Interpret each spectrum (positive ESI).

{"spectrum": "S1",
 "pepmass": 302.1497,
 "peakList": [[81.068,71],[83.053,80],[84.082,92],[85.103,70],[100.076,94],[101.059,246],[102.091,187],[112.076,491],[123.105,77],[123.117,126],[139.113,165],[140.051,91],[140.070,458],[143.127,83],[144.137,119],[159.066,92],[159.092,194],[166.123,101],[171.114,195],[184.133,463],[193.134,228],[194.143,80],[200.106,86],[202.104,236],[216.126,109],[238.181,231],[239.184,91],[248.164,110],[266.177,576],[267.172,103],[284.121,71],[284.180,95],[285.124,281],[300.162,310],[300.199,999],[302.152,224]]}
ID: Tentative composition C16H20N3O3+. This scan alone may not settle the call. RT = 153 s

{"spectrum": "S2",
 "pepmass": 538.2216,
 "peakList": [[84.082,183,"C5H10N+"],[116.070,266,"C5H10NO2+"],[129.138,155,"C7H17N2+"],[147.038,164],[156.074,199],[166.083,155],[175.115,152,"C9H19OS+"],[187.103,161],[195.119,155,"C12H19S+"],[202.048,152,"C3H12N3O5S+"],[206.119,228],[211.090,183,"C10H15N2OS+"],[213.126,161],[215.139,199,"C10H19N2O3+"],[222.108,174,"C7H16N3O5+"],[248.126,329,"C14H18NO3+"],[344.195,158,"C19H26N3O3+"],[352.150,164,"C16H22N3O6+"],[414.105,152],[424.104,177,"C19H22NO8S+"],[434.130,174,"C24H22N2O4S+•"],[458.266,825,"C25H36N3O5+ (SO3 lost)"],[459.267,259],[460.150,149],[517.273,152],[530.659,152],[535.176,215],[535.230,158],[535.287,221],[535.339,177],[536.158,269],[536.206,285],[536.230,285],[536.284,582],[536.707,158],[538.218,999,"C25H36N3O8S+ (precursor)"]]}
ID: Tentative composition C25H36N3O8S+. This scan alone may not settle the call. (p = 0.74). RT = 153 s

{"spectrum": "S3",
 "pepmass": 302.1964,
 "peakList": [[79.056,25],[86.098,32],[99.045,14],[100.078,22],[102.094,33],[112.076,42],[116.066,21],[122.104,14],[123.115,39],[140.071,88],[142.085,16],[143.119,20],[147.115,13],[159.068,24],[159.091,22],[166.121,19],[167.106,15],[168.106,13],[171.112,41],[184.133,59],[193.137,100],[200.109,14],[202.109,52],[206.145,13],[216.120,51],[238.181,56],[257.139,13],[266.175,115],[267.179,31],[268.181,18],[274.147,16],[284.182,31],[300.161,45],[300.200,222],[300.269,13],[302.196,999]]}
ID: Tentative composition C15H28NO5+. The call may need more than this one scan. RT = 154 s

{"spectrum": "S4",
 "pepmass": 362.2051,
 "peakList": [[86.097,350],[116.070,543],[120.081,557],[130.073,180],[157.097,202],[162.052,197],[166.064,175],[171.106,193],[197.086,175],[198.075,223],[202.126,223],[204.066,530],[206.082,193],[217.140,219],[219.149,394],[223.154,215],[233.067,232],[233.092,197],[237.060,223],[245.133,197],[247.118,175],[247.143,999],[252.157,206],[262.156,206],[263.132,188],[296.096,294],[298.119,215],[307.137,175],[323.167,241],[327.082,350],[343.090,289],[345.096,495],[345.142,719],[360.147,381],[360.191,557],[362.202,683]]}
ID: By mass alone: 120.081 C8H10N+, 116.070 C5H10NO2+, 86.097 C5H12N+. RT = 155 s

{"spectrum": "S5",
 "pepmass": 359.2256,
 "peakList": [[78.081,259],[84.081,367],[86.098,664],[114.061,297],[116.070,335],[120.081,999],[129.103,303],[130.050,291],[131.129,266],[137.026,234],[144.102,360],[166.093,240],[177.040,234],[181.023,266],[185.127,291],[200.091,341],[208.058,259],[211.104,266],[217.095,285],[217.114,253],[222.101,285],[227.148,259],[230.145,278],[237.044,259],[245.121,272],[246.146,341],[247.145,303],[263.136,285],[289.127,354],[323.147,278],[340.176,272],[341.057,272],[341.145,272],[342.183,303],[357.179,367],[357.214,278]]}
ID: Tentative composition C16H31N4O5+. This scan alone may not settle the call. RT = 155 s

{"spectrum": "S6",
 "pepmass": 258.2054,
 "peakList": [[84.084,6],[144.103,11],[145.105,6],[158.096,5],[194.121,6],[195.014,6],[222.185,44,"C14H24NO+ (2 H2O lost)"],[223.130,5],[223.189,13],[240.195,207,"C14H26NO2+ (H2O lost)"],[241.097,6],[241.198,39],[242.200,6],[258.205,999,"C14H28NO3+ (precursor)"]]}
ID: Likely formula C14H27NO3 ([M+H]+, ion C14H28NO3+). This scan alone may not settle the call. (p = 0.75). RT = 156 s

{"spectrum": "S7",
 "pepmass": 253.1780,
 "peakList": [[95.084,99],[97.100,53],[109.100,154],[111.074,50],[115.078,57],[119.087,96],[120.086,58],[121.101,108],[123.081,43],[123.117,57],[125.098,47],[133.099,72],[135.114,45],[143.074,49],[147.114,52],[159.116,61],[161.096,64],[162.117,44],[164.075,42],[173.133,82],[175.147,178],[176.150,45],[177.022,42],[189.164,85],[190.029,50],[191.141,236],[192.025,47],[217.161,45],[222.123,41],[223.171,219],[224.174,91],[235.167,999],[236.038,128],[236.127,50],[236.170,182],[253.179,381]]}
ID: Tentative composition C15H25O3+. RT = 156 s

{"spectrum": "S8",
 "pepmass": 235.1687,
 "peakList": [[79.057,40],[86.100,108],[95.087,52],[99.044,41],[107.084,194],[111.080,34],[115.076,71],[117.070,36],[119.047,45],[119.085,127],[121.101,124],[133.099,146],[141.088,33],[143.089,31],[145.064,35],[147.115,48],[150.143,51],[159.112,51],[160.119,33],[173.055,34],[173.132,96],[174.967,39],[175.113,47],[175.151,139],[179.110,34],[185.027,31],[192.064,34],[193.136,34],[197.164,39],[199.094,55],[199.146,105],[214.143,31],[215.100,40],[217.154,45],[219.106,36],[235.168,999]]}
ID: The ion is C15H23O2+. RT = 157 s

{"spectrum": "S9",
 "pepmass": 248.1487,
 "peakList": [[86.098,33],[116.037,16],[118.086,711,"C5H12NO2+"],[119.048,19],[119.085,34,"C9H11+"],[124.079,29],[124.888,14],[129.138,51],[131.080,16],[135.079,14],[144.066,30,"C6H10NO3+"],[146.036,40],[147.109,15],[155.121,17],[160.101,29],[160.132,29],[166.086,19],[174.116,22],[184.096,78,"C9H14NO3+ (C2H8O2 lost)"],[184.131,17],[195.182,18],[202.107,201,"C9H16NO4+ (C2H6O lost)"],[203.103,24],[210.103,29],[211.136,20],[212.128,35,"C11H18NO3+ (2 H2O lost)"],[218.133,16],[224.154,15],[226.131,16],[229.132,15],[229.196,45],[230.104,20],[230.137,102],[232.123,18],[239.106,16],[248.149,999,"C11H22NO5+ (precursor)"]]}
ID: [M+H]+ of C11H21NO5; best candidate, uncertain: CCOC(=O)CCNC(=O)C(O)C(C)(C)CO. This scan alone may not settle the call. (p = 0.70). RT = 158 s.
Candidates for C11H21NO5 [M+H]+, with the chance of each: CCOC(=O)CCNC(=O)C(O)C(C)(C)CO: 0.70; not listed: 0.30

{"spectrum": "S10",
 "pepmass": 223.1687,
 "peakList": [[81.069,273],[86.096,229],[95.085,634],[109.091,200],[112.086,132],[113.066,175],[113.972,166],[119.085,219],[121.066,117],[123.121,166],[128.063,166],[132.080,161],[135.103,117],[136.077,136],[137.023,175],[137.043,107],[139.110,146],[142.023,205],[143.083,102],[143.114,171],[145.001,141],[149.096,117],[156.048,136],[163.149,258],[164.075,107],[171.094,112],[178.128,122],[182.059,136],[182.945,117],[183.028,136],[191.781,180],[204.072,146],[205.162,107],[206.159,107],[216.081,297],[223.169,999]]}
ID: Neutral losses: C2H4O2 to 163.149. By mass alone: 163.149 C12H19+, 149.096 C10H13O+, 119.085 C9H11+, 95.085 C7H11+, 86.096 C5H12N+, 81.069 C6H9+. RT = 158 s

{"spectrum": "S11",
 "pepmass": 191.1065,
 "peakList": [[75.045,19],[79.056,28],[92.059,23],[93.034,25,"C6H5O+ (C6H10O lost)"],[93.067,15],[107.026,19],[109.062,12],[117.069,23,"C9H9+ (C3H6O2 lost)"],[119.086,52,"C9H11+ (C3H4O2 lost)"],[121.099,42],[125.065,17],[128.048,24],[129.074,13],[130.080,16],[131.086,165,"C10H11+ (C2H4O2 lost)"],[132.958,14],[135.115,128],[145.102,95,"C11H13+ (CH2O2 lost)"],[146.061,89],[146.105,20],[147.081,35,"C10H11O+ (C2H4O lost)"],[147.117,16,"C11H15+ (CO2 lost)"],[148.032,20],[149.097,87,"C10H13O+ (C2H2O lost)"],[151.984,15],[159.036,15],[161.041,16],[163.111,349,"C11H15O+ (CO lost)"],[164.119,42],[167.108,19],[168.014,13],[173.097,26],[173.114,23],[174.054,39],[174.143,13],[191.106,999,"C12H15O2+ (precursor)"]]}
ID: Likely formula C12H14O2 ([M+H]+, ion C12H15O2+). This scan alone may not settle the call. (p = 0.83). RT = 159 s.
Candidates for C12H14O2 [M+H]+, with the chance of each: Ligustilide, CCCC=C1OC(=O)C2=C1CCC=C2: 0.38; 3-butan-2-ylidene-4,5-dihydro-2-benzofuran-1-one, CCC(C)=C1OC(=O)C2=C1CCC=C2: 0.08; 2-(7a-methyl-2-oxo-6,7-dihydro-1H-inden-4-yl)acetaldehyde, CC12CCC=C(CC=O)C1=CC(=O)C2: 0.04; not listed: 0.50

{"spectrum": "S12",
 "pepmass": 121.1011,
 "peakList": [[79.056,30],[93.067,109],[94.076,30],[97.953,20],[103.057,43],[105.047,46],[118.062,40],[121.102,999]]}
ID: Tentative composition C9H13+. RT = 161 s

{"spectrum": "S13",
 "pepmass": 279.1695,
 "peakList": [[86.097,227,"C5H12N+"],[87.102,21],[103.056,23],[120.081,999,"C8H10N+"],[121.064,35],[121.084,72],[132.103,44],[157.134,15],[162.060,12],[166.084,46],[167.089,12],[190.050,18],[233.163,37],[234.096,23],[251.174,10],[261.157,16],[279.170,793,"C15H23N2O3+ (precursor)"]]}
ID: Tentatively H-Phe-Leu-OH, CC(C)CC(NC(=O)C(N)Cc1ccccc1)C(=O)O or a related isomer (C15H22N2O3, [M+H]+). Class: Carboxylic acids and derivatives. (p = 0.55). RT = 161 s

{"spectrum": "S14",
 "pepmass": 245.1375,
 "peakList": [[79.054,42,"C6H7+"],[86.098,74],[93.072,77],[117.067,41],[119.039,42],[119.086,215,"C9H11+"],[121.101,999,"C9H13+"],[128.064,41],[131.089,54],[132.101,42],[133.102,57],[135.116,238,"C10H15+"],[145.098,125],[146.102,53],[148.108,40],[149.095,136,"C10H13O+ (C2H8O4 lost)"],[163.112,241,"C11H15O+ (CH6O4 lost)"],[164.135,44],[165.133,42],[173.092,62],[177.129,53],[181.123,256,"C11H17O2+ (CH2O2 + H2O lost)"],[182.049,42],[182.119,71],[183.103,54],[191.105,540],[192.098,41],[192.126,46],[209.118,380,"C12H17O3+ (2 H2O lost)"],[210.123,79],[224.788,45],[225.122,42],[227.055,41],[227.126,776],[228.129,186],[241.122,40]]}
ID: Tentative composition C12H21O5+. This scan alone may not settle the call. (p = 0.83). RT = 161 s

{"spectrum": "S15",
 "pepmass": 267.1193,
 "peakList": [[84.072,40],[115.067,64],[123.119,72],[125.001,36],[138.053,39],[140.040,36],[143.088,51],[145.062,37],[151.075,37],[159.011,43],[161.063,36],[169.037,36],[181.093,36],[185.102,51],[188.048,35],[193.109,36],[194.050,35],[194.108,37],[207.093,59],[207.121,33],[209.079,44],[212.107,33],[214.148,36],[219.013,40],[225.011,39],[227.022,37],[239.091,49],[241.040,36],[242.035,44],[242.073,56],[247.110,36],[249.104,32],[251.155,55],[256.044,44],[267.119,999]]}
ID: The ion is C12H20NaO5+. Another ion of the same compound would help confirm this. RT = 162 s

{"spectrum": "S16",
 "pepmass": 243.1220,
 "peakList": [[88.040,33],[117.072,127],[119.086,374,"C9H11+"],[120.088,66],[125.061,96],[133.099,209],[137.097,200,"C9H13O+"],[145.099,42],[146.119,57],[147.081,103,"C10H11O+ (C2H8O4 lost)"],[147.120,53],[149.062,34],[151.113,84],[153.808,31],[155.070,38],[161.096,292,"C11H13O+ (CH6O4 lost)"],[163.111,72,"C11H15O+ (CH4O4 lost)"],[165.090,389,"C10H13O2+ (C2H6O3 lost)"],[166.092,73],[167.103,29],[171.149,33],[179.105,999],[180.106,92],[189.092,45,"C12H13O2+ (3 H2O lost)"],[190.100,31],[191.103,30],[195.144,45],[197.118,63,"C11H17O3+ (CH2O2 lost)"],[207.102,203,"C12H15O3+ (2 H2O lost)"],[209.113,34],[223.074,32],[225.080,40],[225.112,772,"C12H17O4+ (H2O lost)"],[226.113,102],[227.123,119],[233.085,32]]}
ID: Likely formula C12H18O5 ([M+H]+, ion C12H19O5+). (p = 0.96). RT = 163 s.
Candidates for C12H18O5 [M+H]+, with the chance of each: O=C(O)CCC12CCCCC1(O)OC(=O)CC2: 0.10; O=C(O)CCC1(CCC(=O)O)CCCCC1=O: 0.09; O=C(O)CCCCC1C(=O)CCC1CC(=O)O (in silico): 0.07; CC1CCC(CC(=O)O)C(CCC(=O)O)C1=O: 0.05; 3-[3-(2-carboxyethyl)-2-oxocyclohexyl]propanoic acid, O=C(O)CCC1CCCC(CCC(=O)O)C1=O: 0.04; not listed: 0.65

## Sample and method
Species: Mus musculus
Mass spectrometer: maXis
Study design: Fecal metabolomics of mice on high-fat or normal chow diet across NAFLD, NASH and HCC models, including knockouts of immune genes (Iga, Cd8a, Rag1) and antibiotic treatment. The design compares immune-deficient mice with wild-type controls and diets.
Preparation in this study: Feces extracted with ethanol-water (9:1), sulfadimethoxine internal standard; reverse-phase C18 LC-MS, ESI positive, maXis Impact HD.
Run details: method: reverse phase C18, ESI positive, maXis Impact HD; antibiotics: none; genotype: wild type; strain: C57Bl/6; time: 6 months; extract: ethanol-water (9:1); material: feces; treatment: normal chow diet
Data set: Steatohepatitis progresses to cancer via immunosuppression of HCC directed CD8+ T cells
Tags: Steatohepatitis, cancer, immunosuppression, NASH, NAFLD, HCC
